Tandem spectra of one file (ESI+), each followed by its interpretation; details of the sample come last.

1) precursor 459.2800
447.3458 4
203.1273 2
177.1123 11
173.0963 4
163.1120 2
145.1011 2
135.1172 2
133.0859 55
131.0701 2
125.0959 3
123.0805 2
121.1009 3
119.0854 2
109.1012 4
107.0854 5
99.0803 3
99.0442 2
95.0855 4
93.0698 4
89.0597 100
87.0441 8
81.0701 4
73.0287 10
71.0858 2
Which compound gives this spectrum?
[M+H]+ of C20H42O11; best candidate, uncertain: decaethylene glycol, OCCOCCOCCOCCOCCOCCOCCOCCOCCOCCO. Confidence 0.64. It comes off at 4.3 min.
Structure candidates for C20H42O11 [M+H]+, most likely first: decaethylene glycol, OCCOCCOCCOCCOCCOCCOCCOCCOCCOCCO (0.64); none of these (0.36)
Peaks: 73.0287 = C3H5O2+; 87.0441 = C4H7O2+; 89.0597 = C4H9O2+; 95.0855 = C7H11+; 107.0854 = C8H11+; 133.0859 = C6H13O3+; 177.1123 = C8H17O4+

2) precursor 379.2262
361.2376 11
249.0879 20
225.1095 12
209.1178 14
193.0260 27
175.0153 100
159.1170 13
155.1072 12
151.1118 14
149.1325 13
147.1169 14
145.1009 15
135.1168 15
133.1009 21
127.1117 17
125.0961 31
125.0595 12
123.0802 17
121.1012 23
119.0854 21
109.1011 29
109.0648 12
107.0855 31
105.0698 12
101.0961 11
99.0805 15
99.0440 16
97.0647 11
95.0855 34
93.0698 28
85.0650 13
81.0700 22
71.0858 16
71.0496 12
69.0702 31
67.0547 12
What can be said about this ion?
Fragments with one fitting formula: 159.1170 C12H15+, 155.1072 C9H15O2+, 149.1325 C11H17+, 147.1169 C11H15+, 145.1009 C11H13+, 135.1168 C10H15+, 133.1009 C10H13+, 121.1012 C9H13+, 119.0854 C9H11+, 109.1011 C8H13+, 107.0855 C8H11+, 105.0698 C8H9+, 95.0855 C7H11+, 93.0698 C7H9+, 85.0650 C5H9O+, 81.0700 C6H9+, 71.0858 C5H11+, 71.0496 C4H7O+, 69.0702 C5H9+, 67.0547 C5H7+. No confident formula. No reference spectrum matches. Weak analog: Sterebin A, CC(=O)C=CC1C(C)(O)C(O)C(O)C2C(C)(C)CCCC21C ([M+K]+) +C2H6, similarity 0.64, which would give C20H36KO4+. It comes off at 4.3 min.

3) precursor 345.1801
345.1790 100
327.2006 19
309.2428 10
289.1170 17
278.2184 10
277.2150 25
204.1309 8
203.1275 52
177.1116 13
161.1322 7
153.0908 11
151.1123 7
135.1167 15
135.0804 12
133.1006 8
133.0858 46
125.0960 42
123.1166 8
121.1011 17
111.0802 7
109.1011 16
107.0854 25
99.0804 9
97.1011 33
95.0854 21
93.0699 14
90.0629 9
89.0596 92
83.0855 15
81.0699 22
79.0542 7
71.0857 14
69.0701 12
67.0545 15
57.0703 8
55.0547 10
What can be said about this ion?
Losses from the precursor: C4H8 to 289.1170. Fragments with one fitting formula: 161.1322 C12H17+, 151.1123 C10H15O+, 135.1167 C10H15+, 133.1006 C10H13+, 123.1166 C9H15+, 121.1011 C9H13+, 109.1011 C8H13+, 107.0854 C8H11+, 97.1011 C7H13+, 95.0854 C7H11+, 93.0699 C7H9+, 89.0596 C4H9O2+, 83.0855 C6H11+, 81.0699 C6H9+, 79.0542 C6H7+, 71.0857 C5H11+, 69.0701 C5H9+, 67.0545 C5H7+, 57.0703 C4H9+, 55.0547 C4H7+. Tentative formulas, best first: C19H25N2O4+, score 0.43. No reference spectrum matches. It comes off at 4.3 min.

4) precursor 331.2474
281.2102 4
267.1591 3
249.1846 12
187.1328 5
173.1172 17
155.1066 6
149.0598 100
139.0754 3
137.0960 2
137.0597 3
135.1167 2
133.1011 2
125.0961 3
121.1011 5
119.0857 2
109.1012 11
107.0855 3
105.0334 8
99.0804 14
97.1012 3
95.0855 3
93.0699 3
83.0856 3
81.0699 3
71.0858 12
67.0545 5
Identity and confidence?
Ion C18H35O5+, likely [M+H]+ of C18H34O5; structure open. Confidence 0.87. It comes off at 4.2 min.
Structure candidates for C18H34O5 [M+H]+, most likely first: COC(=O)CCCCCCCC(O)CCCCCCC(=O)OC (in silico) (0.13); none of these (0.87)
Peaks: 67.0545 = C5H7+; 71.0858 = C5H11+; 99.0804 = C6H11O+; 105.0334 = C7H5O+; 109.1012 = C8H13+; 121.1011 = C9H13+; 149.0598 = C9H9O2+; 155.1066 = C9H15O2+; 173.1172 = C9H17O3+; 187.1328 = C10H19O3+; 249.1846 = C16H25O2+

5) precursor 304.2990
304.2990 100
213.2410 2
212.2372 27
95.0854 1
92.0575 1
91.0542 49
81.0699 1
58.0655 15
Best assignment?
[M]+ of C21H38N; a weak lead is Benzododecinium, CCCCCCCCCCCC[N+](C)(C)Cc1ccccc1 or something close to it. Confidence 0.69. It comes off at 4.3 min.
Structure candidates for C21H38N [M]+, most likely first: Benzododecinium, CCCCCCCCCCCC[N+](C)(C)Cc1ccccc1 (0.69); none of these (0.31)
Peaks: 58.0655 = C3H8N+; 91.0542 = C7H7+; 212.2372 = C14H30N+; 304.2990 = precursor

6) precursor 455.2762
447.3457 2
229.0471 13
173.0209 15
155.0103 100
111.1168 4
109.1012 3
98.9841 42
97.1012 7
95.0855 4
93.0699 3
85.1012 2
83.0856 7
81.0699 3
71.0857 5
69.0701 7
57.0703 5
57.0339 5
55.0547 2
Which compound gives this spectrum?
A weak lead: LPG O-15:1, C21H43O8P, [M+H]+. Confidence 0.51. It comes off at 4.4 min.
Peaks: 57.0339 = C3H5O+; 57.0703 = C4H9+; 69.0701 = C5H9+; 71.0857 = C5H11+; 83.0856 = C6H11+; 95.0855 = C7H11+; 97.1012 = C7H13+; 98.9841 = H4O4P+; 155.0103 = C3H8O5P+; 173.0209 = C3H10O6P+; 229.0471 = C6H14O7P+

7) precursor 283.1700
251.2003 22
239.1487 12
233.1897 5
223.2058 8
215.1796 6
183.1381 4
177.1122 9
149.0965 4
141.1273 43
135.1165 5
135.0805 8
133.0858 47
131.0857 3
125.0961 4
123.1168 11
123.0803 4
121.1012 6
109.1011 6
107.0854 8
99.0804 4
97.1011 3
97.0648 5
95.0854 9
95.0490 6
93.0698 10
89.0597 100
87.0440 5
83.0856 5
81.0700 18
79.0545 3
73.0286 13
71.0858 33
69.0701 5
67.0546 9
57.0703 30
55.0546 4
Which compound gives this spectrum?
Fragments with one fitting formula: 123.1168 C9H15+, 121.1012 C9H13+, 109.1011 C8H13+, 107.0854 C8H11+, 95.0854 C7H11+, 93.0698 C7H9+, 89.0597 C4H9O2+, 87.0440 C4H7O2+, 81.0700 C6H9+, 73.0286 C3H5O2+, 71.0858 C5H11+, 69.0701 C5H9+, 67.0546 C5H7+, 57.0703 C4H9+. No confident formula. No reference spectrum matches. It comes off at 4.3 min.

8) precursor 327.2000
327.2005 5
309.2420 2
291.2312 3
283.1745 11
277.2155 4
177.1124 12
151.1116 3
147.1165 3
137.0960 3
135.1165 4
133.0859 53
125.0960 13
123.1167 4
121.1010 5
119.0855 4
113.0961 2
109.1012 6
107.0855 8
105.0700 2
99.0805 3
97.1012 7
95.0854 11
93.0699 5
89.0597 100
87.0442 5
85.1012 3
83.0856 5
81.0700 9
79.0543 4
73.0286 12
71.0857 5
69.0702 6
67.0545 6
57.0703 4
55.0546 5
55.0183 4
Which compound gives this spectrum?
[M+H]+ of C14H30O8; best candidate, uncertain: heptaethylene glycol, OCCOCCOCCOCCOCCOCCOCCO. Confidence 0.58. It comes off at 4.3 min.
Structure candidates for C14H30O8 [M+H]+, most likely first: heptaethylene glycol, OCCOCCOCCOCCOCCOCCOCCO (0.58); none of these (0.42)
Peaks: 55.0183 = C3H3O+; 55.0546 = C4H7+; 67.0545 = C5H7+; 69.0702 = C5H9+; 71.0857 = C5H11+; 73.0286 = C3H5O2+; 81.0700 = C6H9+; 83.0856 = C6H11+; 87.0442 = C4H7O2+; 89.0597 = C4H9O2+; 93.0699 = C7H9+; 95.0854 = C7H11+; 97.1012 = C7H13+; 107.0855 = C8H11+; 109.1012 = C8H13+; 121.1010 = C9H13+; 125.0960 = C8H13O+; 133.0859 = C6H13O3+; 177.1124 = C8H17O4+; 283.1745 = C12H27O7+; 327.2005 = precursor

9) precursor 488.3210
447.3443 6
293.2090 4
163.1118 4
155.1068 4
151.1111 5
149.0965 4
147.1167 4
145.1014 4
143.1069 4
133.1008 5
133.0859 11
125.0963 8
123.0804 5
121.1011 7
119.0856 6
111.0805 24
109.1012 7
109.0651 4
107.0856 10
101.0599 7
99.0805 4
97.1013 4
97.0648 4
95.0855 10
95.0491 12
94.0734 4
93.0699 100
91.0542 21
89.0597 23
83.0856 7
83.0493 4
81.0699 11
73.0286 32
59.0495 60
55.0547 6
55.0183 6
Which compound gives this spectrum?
Fragments with one fitting formula: 125.0963 C8H13O+, 121.1011 C9H13+, 119.0856 C9H11+, 109.1012 C8H13+, 107.0856 C8H11+, 101.0599 C5H9O2+, 95.0855 C7H11+, 93.0699 C7H9+, 91.0542 C7H7+, 89.0597 C4H9O2+, 83.0856 C6H11+, 81.0699 C6H9+, 73.0286 C3H5O2+, 59.0495 C3H7O+, 55.0547 C4H7+, 55.0183 C3H3O+. Tentative formulas, best first: C25H46NO8+, score 0.47. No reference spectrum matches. It comes off at 4.2 min.

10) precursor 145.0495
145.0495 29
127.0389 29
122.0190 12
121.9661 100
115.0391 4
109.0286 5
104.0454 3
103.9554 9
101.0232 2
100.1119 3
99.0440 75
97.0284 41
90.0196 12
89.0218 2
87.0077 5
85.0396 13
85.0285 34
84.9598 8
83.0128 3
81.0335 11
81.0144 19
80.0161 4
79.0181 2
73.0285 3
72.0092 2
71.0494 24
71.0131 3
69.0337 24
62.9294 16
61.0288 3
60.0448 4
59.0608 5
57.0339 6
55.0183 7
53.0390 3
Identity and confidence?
The ion is C6H9O4+. May be an in-source fragment. Confidence 1.00. It comes off at 4.2 min.
Peaks: 55.0183 = C3H3O+; 57.0339 = C3H5O+; 69.0337 = C4H5O+; 71.0494 = C4H7O+; 81.0335 = C5H5O+; 85.0285 = C4H5O2+; 87.0077 = C3H3O3+; 97.0284 = C5H5O2+; 99.0440 = C5H7O2+; 109.0286 = C6H5O2+; 127.0389 = C6H7O3+; 145.0495 = precursor

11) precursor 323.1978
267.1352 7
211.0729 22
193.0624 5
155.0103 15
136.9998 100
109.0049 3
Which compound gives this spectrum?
Likely butyl 3-dibutoxyphosphorylpropanoate, CCCCOC(=O)CCP(=O)(OCCCC)OCCCC (C15H31O5P, [M+H]+). Confidence 0.73. It comes off at 4.3 min.
Structure candidates for C15H31O5P [M+H]+, most likely first: butyl 3-dibutoxyphosphorylpropanoate, CCCCOC(=O)CCP(=O)(OCCCC)OCCCC (0.73); none of these (0.27)
Peaks: 136.9998 = C3H6O4P+; 155.0103 = C3H8O5P+; 193.0624 = C7H14O4P+; 211.0729 = C7H16O5P+; 267.1352 = C11H24O5P+

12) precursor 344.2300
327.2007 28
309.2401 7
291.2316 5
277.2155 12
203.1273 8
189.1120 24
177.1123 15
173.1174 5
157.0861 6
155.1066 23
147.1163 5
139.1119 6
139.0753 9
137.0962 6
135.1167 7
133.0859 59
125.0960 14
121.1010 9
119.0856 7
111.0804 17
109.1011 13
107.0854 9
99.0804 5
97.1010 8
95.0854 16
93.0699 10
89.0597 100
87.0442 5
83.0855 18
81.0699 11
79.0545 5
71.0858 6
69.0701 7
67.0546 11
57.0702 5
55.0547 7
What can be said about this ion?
Fragments with one fitting formula: 139.1119 C9H15O+, 135.1167 C10H15+, 121.1010 C9H13+, 119.0856 C9H11+, 109.1011 C8H13+, 107.0854 C8H11+, 97.1010 C7H13+, 95.0854 C7H11+, 93.0699 C7H9+, 89.0597 C4H9O2+, 83.0855 C6H11+, 81.0699 C6H9+, 71.0858 C5H11+, 69.0701 C5H9+, 67.0546 C5H7+, 57.0702 C4H9+, 55.0547 C4H7+. No confident formula. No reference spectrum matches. It comes off at 4.4 min.

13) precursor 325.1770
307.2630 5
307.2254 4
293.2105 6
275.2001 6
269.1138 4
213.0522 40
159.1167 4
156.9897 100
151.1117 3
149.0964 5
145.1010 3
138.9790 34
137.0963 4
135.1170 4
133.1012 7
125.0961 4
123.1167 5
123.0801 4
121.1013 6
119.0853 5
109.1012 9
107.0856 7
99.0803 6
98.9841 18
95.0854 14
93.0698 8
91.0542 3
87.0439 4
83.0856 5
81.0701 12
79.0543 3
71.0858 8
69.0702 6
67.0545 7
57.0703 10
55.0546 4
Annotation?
Likely metal adduct ion. Confidence 0.69. It comes off at 4.4 min.

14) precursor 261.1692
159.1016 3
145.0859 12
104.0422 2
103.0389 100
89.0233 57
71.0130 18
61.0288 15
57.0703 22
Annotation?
Ion C13H25O5+, likely [M+H]+ of C13H24O5; structure open. Confidence 0.83. It comes off at 4.2 min.
Peaks: 57.0703 = C4H9+; 61.0288 = C2H5O2+; 71.0130 = C3H3O2+; 89.0233 = C3H5O3+; 103.0389 = C4H7O3+; 145.0859 = C7H13O3+

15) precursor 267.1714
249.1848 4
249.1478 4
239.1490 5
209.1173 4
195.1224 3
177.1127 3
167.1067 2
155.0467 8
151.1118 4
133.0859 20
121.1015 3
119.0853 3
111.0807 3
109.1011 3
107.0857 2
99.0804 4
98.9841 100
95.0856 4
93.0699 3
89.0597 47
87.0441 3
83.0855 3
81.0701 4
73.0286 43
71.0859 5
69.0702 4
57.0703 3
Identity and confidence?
Fragments with one fitting formula: 89.0597 C4H9O2+, 73.0286 C3H5O2+, 71.0859 C5H11+. Tentative formulas, best first: C12H28O4P+, score 0.42. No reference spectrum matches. It comes off at 4.3 min.

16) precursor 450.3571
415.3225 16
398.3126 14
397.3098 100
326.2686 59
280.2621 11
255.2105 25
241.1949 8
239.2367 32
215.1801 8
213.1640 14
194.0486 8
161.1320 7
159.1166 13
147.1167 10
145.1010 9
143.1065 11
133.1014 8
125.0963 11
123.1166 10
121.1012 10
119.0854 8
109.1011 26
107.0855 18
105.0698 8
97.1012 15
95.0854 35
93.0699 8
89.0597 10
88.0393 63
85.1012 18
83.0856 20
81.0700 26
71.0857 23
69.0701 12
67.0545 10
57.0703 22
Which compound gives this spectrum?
Ion formula probably C27H48NO4+. This scan alone may not settle the call. Confidence 0.85. It comes off at 4.3 min.
Peaks: 57.0703 = C4H9+; 67.0545 = C5H7+; 69.0701 = C5H9+; 71.0857 = C5H11+; 81.0700 = C6H9+; 83.0856 = C6H11+; 85.1012 = C6H13+; 93.0699 = C7H9+; 95.0854 = C7H11+; 97.1012 = C7H13+; 105.0698 = C8H9+; 107.0855 = C8H11+; 109.1011 = C8H13+; 119.0854 = C9H11+; 121.1012 = C9H13+; 123.1166 = C9H15+; 125.0963 = C8H13O+; 133.1014 = C10H13+; 143.1065 = C8H15O2+; 145.1010 = C11H13+; 147.1167 = C11H15+; 159.1166 = C12H15+; 161.1320 = C12H17+; 213.1640 = C16H21+; 215.1801 = C16H23+; 239.2367 = C16H31O+; 241.1949 = C18H25+; 280.2621 = C18H34NO+; 326.2686 = C19H36NO3+; 397.3098 = C27H41O2+; 415.3225 = C27H43O3+

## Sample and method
Source given for the study: environmental samples
MS platform: Q Exactive
Preparation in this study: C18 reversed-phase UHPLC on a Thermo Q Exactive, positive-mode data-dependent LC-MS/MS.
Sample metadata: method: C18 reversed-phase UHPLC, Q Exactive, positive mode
Title: EMP 500 Metabolomics
Accession: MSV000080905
